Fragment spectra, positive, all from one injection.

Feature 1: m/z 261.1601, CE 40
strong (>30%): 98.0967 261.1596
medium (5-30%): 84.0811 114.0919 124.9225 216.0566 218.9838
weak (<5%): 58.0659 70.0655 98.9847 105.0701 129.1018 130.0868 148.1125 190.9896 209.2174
C15H21N2O2+; most likely C15H20N2O2 as [M+H]+. No structure assigned. RT = 1.2 min.
Candidates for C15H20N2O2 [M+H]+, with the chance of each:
  Baptifoline, O=c1cccc2n1CC1CC2CN2CCC(O)CC12, p=0.06
  O=c1cccc2n1CC1CC2CN2CCCCC12O, p=0.06
  not listed, p=0.88
Peak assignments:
  m/z 58.0659 C3H8N+
  m/z 70.0655 C4H8N+
  m/z 84.0811 C5H10N+
  m/z 98.0967 C6H12N+
  m/z 105.0701 C8H9+
  m/z 114.0919 C6H12NO+
  m/z 129.1018 C6H13N2O+
  m/z 130.0868 C6H12NO2+
  m/z 261.1596 C15H21N2O2+ (precursor)

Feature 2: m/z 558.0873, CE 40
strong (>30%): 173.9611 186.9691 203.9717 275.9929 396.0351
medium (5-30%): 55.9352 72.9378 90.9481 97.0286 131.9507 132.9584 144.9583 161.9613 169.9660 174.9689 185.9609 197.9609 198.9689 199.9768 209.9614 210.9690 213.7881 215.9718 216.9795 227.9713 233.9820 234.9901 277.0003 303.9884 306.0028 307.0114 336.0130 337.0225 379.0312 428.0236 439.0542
Reads as inorganic or metal-containing ion. RT = 1.4 min

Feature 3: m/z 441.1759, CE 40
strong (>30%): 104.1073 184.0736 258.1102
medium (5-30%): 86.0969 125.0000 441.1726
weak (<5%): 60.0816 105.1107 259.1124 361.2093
Low-mass fragments fit 104.1073 C5H14NO+, 86.0969 C5H12N+. Possible markers: 104.1073 (choline). RT = 1.3 min

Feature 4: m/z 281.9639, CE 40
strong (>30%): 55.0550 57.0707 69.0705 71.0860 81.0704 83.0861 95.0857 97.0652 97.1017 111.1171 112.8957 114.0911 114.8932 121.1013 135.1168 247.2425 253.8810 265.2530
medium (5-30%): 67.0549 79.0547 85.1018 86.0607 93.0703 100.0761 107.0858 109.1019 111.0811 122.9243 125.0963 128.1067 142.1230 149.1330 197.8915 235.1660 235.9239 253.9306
Low-mass fragments fit 81.0704 C6H9+, 79.0547 C6H7+, 71.0860 C5H11+, 69.0705 C5H9+, 67.0549 C5H7+, 57.0707 C4H9+, 55.0550 C4H7+. The spectrum may be mixed. RT = 1.2 min

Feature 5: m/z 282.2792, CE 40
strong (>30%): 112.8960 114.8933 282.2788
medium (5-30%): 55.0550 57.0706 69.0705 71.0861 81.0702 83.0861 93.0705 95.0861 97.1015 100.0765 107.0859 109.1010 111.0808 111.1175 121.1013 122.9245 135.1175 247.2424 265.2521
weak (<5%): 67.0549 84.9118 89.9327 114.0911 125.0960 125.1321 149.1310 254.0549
Ion formula C18H36NO+; adduct and structure open. Much of the strong signal is not assigned to this ion. RT = 1.2 min

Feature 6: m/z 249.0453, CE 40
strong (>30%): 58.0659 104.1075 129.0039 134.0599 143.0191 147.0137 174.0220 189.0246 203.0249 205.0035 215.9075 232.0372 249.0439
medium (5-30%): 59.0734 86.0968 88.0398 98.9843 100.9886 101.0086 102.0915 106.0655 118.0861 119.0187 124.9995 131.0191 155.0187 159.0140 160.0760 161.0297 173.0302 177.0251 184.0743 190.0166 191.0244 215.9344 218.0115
Reads as inorganic or metal-containing ion. A better scan would help confirm this. RT = 1.3 min

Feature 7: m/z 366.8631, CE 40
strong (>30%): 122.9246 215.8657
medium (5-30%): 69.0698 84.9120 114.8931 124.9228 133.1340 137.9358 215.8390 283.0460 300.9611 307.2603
Reads as inorganic or metal-containing ion. RT = 1.2 min

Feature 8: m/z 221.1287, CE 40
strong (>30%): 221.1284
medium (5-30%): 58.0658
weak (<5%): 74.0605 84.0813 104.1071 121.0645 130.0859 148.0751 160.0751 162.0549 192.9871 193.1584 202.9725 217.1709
C12H17N2O2+; most likely C12H16N2O2 as [M+H]+. No structure assigned. RT = 1.2 min.
Candidates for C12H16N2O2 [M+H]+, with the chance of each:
  O=c1cccc2n1CC1CC2CN(CO)C1, p=0.46
  C[N+]1([O-])CC2CC(C1)c1cccc(=O)n1C2, p=0.03
  not listed, p=0.51
Peak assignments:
  m/z 58.0658 C3H8N+
  m/z 84.0813 C5H10N+
  m/z 148.0751 C9H10NO+ (C3H7NO lost)
  m/z 160.0751 C10H10NO+ (C2H7NO lost)
  m/z 221.1284 C12H17N2O2+ (precursor)

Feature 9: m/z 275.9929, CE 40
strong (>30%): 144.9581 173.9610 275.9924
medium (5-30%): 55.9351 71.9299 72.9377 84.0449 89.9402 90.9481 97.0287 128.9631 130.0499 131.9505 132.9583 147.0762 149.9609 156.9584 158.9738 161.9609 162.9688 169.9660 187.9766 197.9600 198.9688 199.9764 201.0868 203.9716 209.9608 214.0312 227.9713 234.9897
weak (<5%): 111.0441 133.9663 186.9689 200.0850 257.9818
Reads as inorganic or metal-containing ion. RT = 1.4 min

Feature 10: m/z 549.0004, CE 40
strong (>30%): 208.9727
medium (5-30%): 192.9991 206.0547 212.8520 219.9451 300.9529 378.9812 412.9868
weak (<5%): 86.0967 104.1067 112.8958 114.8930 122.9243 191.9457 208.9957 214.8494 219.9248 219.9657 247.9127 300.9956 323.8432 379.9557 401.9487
Reads as inorganic or metal-containing ion. RT = 1.3 min

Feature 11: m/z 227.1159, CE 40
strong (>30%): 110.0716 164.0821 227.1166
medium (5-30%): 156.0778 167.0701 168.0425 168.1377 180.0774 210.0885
Ion formula C9H20KN2O2+; adduct and structure open. This ion alone may not settle the call. RT = 1.2 min

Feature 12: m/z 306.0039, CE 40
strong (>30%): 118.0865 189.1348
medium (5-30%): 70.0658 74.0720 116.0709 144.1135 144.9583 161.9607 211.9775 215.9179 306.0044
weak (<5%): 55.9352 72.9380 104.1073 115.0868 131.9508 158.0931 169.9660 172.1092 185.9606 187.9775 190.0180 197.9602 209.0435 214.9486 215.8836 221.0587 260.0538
Low-mass fragments fit 74.0720 C2H8N3+, 70.0658 C4H8N+. Possible markers: 70.0658 (proline immonium). RT = 1.3 min

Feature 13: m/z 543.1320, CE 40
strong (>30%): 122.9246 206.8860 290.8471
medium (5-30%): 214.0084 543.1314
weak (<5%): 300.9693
Best ion formula, uncertain: C21H28NaO15+. A better scan would help confirm this. Much of the strong signal is not assigned to this ion. The spectrum may be mixed. RT = 1.2 min

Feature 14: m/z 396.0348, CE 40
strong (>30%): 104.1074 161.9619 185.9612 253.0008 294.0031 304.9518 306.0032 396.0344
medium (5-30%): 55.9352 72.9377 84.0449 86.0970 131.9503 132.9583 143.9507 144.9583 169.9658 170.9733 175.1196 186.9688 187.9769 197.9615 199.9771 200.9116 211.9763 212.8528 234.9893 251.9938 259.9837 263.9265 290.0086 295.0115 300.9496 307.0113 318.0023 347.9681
Reads as inorganic or metal-containing ion. RT = 1.3 min

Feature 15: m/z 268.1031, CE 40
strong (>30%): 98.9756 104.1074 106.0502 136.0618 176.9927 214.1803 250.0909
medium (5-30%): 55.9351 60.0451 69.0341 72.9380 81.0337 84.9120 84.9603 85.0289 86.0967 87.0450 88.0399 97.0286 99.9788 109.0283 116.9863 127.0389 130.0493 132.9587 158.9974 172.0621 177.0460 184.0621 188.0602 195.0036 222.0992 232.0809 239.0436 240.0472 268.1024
Best ion formula, uncertain: C9H18NO8+. RT = 1.3 min

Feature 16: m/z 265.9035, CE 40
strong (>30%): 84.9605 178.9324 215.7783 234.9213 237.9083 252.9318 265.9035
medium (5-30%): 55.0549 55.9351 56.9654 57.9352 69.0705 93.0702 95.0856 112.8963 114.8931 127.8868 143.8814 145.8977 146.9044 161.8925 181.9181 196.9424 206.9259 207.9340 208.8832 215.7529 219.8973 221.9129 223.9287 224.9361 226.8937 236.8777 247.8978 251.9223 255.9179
Reads as inorganic or metal-containing ion. The spectrum may be mixed. RT = 1.2 min

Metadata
Source: Triticum aestivum
Mass spectrometer: Thermo Q Exactive HF-X Orbitrap
Run details: extract: 80% methanol; strain: Zhengmai 7698; method: positive polarity, C18; material: grain; chromatography: Reversed phase; Thermo Hypersil GOLD C18 (100 x 2.1mm, 1.9um); sample source: wheat grains
Project: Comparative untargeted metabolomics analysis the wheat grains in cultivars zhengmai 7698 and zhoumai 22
